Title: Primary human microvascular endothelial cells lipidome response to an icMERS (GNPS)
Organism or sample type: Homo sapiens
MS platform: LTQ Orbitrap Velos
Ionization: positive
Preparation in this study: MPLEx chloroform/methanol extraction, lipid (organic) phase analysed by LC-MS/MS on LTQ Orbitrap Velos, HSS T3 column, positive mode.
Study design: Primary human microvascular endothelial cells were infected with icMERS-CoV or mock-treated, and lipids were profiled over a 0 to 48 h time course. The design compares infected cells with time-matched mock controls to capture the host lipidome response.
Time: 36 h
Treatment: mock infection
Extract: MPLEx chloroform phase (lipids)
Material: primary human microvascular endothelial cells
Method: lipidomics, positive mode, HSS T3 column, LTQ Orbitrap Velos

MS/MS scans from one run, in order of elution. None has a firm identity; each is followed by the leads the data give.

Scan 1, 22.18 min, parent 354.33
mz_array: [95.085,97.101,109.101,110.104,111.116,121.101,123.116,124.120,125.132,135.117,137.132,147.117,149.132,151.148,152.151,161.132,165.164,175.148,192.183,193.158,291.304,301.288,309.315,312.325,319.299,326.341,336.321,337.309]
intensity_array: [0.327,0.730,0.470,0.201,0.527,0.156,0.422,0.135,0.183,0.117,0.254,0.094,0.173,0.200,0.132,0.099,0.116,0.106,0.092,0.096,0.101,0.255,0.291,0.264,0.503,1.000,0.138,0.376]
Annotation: Small ions: 151.148 C11H19+, 149.132 C11H17+, 147.117 C11H15+, 137.132 C10H17+, 135.117 C10H15+, 125.132 C9H17+, 123.116 C9H15+, 121.101 C9H13+, 111.116 C8H15+, 109.101 C8H13+, 97.101 C7H13+, 95.085 C7H11+.

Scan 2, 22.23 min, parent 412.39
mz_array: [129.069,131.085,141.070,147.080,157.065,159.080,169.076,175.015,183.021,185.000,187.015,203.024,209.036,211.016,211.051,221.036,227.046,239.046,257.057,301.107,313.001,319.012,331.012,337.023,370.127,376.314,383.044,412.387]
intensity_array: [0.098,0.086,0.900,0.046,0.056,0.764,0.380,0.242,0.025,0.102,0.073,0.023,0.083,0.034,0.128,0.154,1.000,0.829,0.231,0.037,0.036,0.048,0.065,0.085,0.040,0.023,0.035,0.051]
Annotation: Small ions: 141.070 C11H9+, 131.085 C10H11+, 129.069 C10H9+.

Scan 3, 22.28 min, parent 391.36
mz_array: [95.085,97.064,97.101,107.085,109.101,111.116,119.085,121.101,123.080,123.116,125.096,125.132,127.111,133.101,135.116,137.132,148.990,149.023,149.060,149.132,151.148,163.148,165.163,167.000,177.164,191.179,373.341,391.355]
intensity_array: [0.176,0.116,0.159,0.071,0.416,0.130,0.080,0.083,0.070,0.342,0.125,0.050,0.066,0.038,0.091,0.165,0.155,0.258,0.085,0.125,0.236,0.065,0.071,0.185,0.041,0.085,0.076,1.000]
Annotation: Small ions: 165.163 C12H21+, 163.148 C12H19+, 151.148 C11H19+, 149.132 C11H17+, 137.132 C10H17+, 135.116 C10H15+, 133.101 C10H13+, 127.111 C8H15O+, 125.132 C9H17+, 125.096 C8H13O+, 123.116 C9H15+, 123.080 C8H11O+, 121.101 C9H13+, 119.085 C9H11+, 111.116 C8H15+, 109.101 C8H13+, 107.085 C8H11+, 97.101 C7H13+, 95.085 C7H11+.
